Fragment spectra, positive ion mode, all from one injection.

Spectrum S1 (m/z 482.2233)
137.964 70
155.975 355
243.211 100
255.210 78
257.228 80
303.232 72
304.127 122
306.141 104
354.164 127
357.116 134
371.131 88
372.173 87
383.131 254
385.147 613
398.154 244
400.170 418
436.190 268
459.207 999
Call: No annotation. RT 325 s.

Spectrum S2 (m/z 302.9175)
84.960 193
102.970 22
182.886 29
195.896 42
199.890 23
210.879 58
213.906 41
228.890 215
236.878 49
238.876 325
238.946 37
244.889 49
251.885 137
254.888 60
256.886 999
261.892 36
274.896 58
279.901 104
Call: Likely inorganic or metal-containing ion. RT 498 s.

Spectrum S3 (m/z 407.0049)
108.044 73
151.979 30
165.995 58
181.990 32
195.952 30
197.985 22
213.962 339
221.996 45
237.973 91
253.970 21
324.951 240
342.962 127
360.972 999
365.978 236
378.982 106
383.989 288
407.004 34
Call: Likely inorganic or metal-containing ion. RT 200 s.

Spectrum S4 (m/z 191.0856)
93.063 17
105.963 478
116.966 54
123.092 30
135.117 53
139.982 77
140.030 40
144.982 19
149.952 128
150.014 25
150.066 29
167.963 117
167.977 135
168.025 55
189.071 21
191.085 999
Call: The ion is C15H11+. Possibly formed in the source. RT 302 s.

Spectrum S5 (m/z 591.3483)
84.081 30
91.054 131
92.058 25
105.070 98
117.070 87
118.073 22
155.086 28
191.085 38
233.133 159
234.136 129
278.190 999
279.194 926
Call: Not annotated. RT 297 s.

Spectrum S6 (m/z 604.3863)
87.044 275 C4H7O2+
121.065 138 C8H9O+
163.076 103 C10H11O2+
177.128 999 C12H17O+ (piece *Cc1cc(C)c(O)c(C(C)(C)C)c1)
207.102 593 C12H15O3+
219.139 75 C14H19O2+ (piece *C(=O)CCc1cc(C)c(O)c(C(C)(C)C)c1)
263.165 636 C16H23O3+ (piece *CCOC(=O)CCc1cc(C)c(O)c(C(C)(C)C)c1)
475.232 23
Call: [M+NH4]+ of C34H50O8, probably Cc1cc(CCC(=O)OCCOCCOCCOC(=O)CCc2cc(C)c(O)c(C(C)(C)C)c2)cc(C(C)(C)C)c1O. Class: Benzene and substituted derivatives. RT 470 s.
Candidates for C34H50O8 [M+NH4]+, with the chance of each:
Cc1cc(CCC(=O)OCCOCCOCCOC(=O)CCc2cc(C)c(O)c(C(C)(C)C)c2)cc(C(C)(C)C)c1O, p=85%
none of these, p=15%

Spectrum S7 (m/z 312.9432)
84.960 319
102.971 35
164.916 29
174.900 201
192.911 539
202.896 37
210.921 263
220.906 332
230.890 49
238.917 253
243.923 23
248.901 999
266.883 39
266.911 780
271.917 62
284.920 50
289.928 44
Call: Likely inorganic or metal-containing ion. RT 203 s.

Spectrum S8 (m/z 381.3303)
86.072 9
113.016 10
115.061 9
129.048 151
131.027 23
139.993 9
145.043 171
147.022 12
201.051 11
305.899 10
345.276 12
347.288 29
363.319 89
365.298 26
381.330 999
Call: Precursor loses H2O to 363.319. RT 404 s.

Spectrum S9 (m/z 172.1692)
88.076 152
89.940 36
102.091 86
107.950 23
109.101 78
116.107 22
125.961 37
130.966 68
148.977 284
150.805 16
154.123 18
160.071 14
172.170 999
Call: Likely formula C10H21NO ([M+H]+, ion C10H22NO+). RT 330 s.

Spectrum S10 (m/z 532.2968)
81.070 70 C6H9+
83.086 65 C6H11+
87.044 171 C4H7O2+
89.060 110 C4H9O2+
103.039 999 C4H7O3+
121.065 131 C8H9O+
123.117 210 C9H15+
133.086 97 C6H13O3+
153.128 45 C10H17O+
155.143 617 C10H19O+
173.154 178 C10H21O2+
177.128 140 C12H17O+
178.131 72
185.154 614 C11H21O2+
203.165 121 C11H23O3+
207.102 117 C12H15O3+
208.105 68
215.164 159 C12H23O3+
Call: Tentative composition C22H46NO13+. This spectrum alone may not be enough to confirm it. RT 364 s.
Candidates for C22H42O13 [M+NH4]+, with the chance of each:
O=C(O)CCC(=O)OCCOCCOCCOCCOCCOCCOCCOCCOCCO (in silico), p=8%
O=C(O)CCOCCOCCOCCOCCOCCOCCOCCOCCOCCC(=O)O, p=6%
none of these, p=86%

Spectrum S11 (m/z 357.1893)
81.070 17
83.086 66 C6H11+
123.042 14
123.117 20
125.132 16
155.143 17
185.154 64 C11H21O2+
209.079 20
283.118 15
297.167 109 C14H26NaO5+ loss of C2H4O2
327.178 652 C15H28NaO6+ loss of CH2O
339.232 61
357.189 999 C16H30NaO7+ precursor
Call: Tentative composition C16H30NaO7+. RT 363 s.

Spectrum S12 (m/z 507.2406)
82.007 18
83.086 21 C6H11+
96.962 18
185.154 30 C11H21O2+
195.210 21 C14H27+
215.053 42 C7H12NaO6+
228.977 19
245.063 56 C8H14NaO7+
275.073 24 C9H16NaO8+
305.085 36 C10H18NaO9+
327.179 181 C15H28NaO6+
335.097 20
357.189 50 C16H30NaO7+
387.200 67
417.210 97 C18H34NaO9+ loss of C3H6O3
447.220 138 C19H36NaO10+ loss of C2H4O2
477.230 172 C20H38NaO11+ loss of CH2O
507.242 999 C21H40NaO12+ precursor
Call: Tentative composition C21H40NaO12+. This ion alone may not settle the call. RT 372 s.

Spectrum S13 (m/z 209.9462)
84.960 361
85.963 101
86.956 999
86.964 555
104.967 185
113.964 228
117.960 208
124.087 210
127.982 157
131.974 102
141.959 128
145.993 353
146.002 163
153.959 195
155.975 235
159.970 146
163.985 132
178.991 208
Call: Likely inorganic or metal-containing ion. RT 487 s.

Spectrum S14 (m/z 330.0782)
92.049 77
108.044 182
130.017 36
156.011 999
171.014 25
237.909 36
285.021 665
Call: Precursor loses C2H7N to 285.021. RT 224 s.

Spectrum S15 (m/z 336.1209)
83.086 7
85.101 48 C6H13+
89.060 311
95.085 7
99.117 9
107.070 18 C4H11O3+
127.039 8
133.086 91
151.096 230
295.116 7
308.088 27 C16H15NNaO4+ loss of C2H4
319.284 84
336.121 999 C18H19NNaO4+ precursor
Call: Tentatively Coumarin 314, CCOC(=O)c1cc2cc3c4c(c2oc1=O)CCCN4CCC3 (C18H19NO4, [M+Na]+). RT 378 s.
Candidates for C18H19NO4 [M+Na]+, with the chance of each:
Coumarin 314, CCOC(=O)c1cc2cc3c4c(c2oc1=O)CCCN4CCC3, p=63%
none of these, p=37%

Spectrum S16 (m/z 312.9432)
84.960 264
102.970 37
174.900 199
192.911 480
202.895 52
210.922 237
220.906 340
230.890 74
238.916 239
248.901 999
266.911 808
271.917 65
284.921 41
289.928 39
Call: Likely inorganic or metal-containing ion. RT 145 s.

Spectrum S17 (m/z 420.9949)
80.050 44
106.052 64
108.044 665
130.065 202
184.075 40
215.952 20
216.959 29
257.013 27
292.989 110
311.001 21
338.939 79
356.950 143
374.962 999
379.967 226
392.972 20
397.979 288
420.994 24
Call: Unknown. RT 222 s.

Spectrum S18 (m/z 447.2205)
83.086 26 C6H11+
85.102 14 C6H13+
87.045 9
103.039 27 C4H7O3+
125.133 12
149.024 20 C8H5O3+
155.143 23 C10H19O+
185.154 48 C11H21O2+
215.052 44
233.808 9
245.064 67 C8H14NaO7+
275.075 21 C9H16NaO8+
297.168 31 C14H26NaO5+
327.178 325 C15H28NaO6+
357.188 73 C16H30NaO7+ loss of C3H6O3
387.199 157 C17H32NaO8+ loss of C2H4O2
417.210 259 C18H34NaO9+ loss of CH2O
447.220 999 C19H36NaO10+ precursor
Call: Likely formula C19H36O10 ([M+Na]+, ion C19H36NaO10+). This ion alone may not settle the call. RT 370 s.

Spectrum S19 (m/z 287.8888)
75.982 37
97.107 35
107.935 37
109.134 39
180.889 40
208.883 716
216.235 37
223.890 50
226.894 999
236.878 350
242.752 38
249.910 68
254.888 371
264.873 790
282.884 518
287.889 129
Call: Likely inorganic or metal-containing ion. RT 499 s.

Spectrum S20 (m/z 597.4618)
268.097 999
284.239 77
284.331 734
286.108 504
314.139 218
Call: Formula candidates: C30H66N2O7P+, score 0.16. RT 342 s.

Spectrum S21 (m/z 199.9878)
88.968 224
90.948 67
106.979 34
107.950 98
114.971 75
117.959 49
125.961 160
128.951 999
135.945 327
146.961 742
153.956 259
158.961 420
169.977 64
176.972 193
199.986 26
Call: Likely inorganic or metal-containing ion. RT 234 s.

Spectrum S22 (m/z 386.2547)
77.006 27
87.044 412 C4H7O2+
89.060 35
95.016 95
118.032 48
121.065 289 C8H9O+
133.086 44 C6H13O3+ (piece *CCOCCOCCO)
136.043 212
163.075 111 C10H11O2+
177.128 502 C12H17O+ (piece *Cc1cc(C)c(O)c(C(C)(C)C)c1)
207.102 999 C12H15O3+
219.138 24
263.164 238
313.165 168 C16H25O6+ (piece *c1cc(CCC(=O)OCCOCCOCCO)cc(C)c1O)
327.271 50
368.299 43
Call: [M+NH4]+ of C20H32O6, probably Cc1cc(CCC(=O)OCCOCCOCCO)cc(C(C)(C)C)c1O. Class: Benzene and substituted derivatives. RT 355 s.
Candidates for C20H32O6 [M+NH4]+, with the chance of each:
Cc1cc(CCC(=O)OCCOCCOCCO)cc(C(C)(C)C)c1O, p=79%
none of these, p=21%

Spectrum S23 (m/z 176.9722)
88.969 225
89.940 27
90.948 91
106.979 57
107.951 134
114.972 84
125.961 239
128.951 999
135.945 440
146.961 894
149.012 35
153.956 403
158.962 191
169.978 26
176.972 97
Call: Likely inorganic or metal-containing ion. RT 537 s.

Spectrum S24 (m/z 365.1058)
103.039 174 C4H7O3+
185.043 31 C6H10NaO5+
215.052 131 C7H12NaO6+
224.940 38
231.006 22
245.064 256 C8H14NaO7+
263.990 24
275.074 305 C9H16NaO8+ loss of C3H6O3
279.340 23
305.084 348 C10H18NaO9+ loss of C2H4O2
335.095 261 C11H20NaO10+ loss of CH2O
339.331 26
365.106 999 C12H22NaO11+ precursor
Call: [M+Na]+ of C12H22O11; probably Melibiose, OCC1OC(OCC2OC(O)C(O)C(O)C2O)C(O)C(O)C1O or a near isomer. Class: Organooxygen compounds. RT 263 s.
Candidates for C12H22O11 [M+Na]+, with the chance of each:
Melibiose, OCC1OC(OCC2OC(O)C(O)C(O)C2O)C(O)C(O)C1O, p=16%
CC(=O)OCOCOCOCOCOCOCOCOC(C)=O, p=9%
none of these, p=75%

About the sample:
Acquired on: Q Exactive
Sample: run type: pooled QC
Dataset: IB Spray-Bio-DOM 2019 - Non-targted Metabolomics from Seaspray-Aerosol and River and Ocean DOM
